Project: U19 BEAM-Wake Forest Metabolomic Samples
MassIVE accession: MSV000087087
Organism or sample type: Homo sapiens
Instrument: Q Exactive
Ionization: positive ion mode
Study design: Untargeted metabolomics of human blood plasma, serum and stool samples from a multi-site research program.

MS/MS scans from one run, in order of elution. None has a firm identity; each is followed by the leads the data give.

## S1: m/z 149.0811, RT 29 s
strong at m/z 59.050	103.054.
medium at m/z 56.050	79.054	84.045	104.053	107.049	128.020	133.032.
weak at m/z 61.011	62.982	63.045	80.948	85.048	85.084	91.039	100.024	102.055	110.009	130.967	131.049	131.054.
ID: C6H13O4+; most likely C6H12O4 as [M+H]+. No structure assigned. Much of the strong signal is not assigned to this ion.

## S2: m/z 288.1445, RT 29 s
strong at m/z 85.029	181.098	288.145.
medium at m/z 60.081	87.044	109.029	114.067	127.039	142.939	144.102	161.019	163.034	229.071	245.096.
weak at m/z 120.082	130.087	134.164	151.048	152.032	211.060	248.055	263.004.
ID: Precursor loses C3H9N to 229.071. Fragments with one fitting formula: 127.039 C6H7O3+, 114.067 C4H8N3O+, 87.044 C4H7O2+, 85.029 C4H5O2+, 60.081 C3H10N+.

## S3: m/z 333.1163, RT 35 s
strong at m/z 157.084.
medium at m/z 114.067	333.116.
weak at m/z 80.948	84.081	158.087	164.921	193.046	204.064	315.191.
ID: Best ion formula, uncertain: C12H22NaO9+. Estimated probability 0.59.
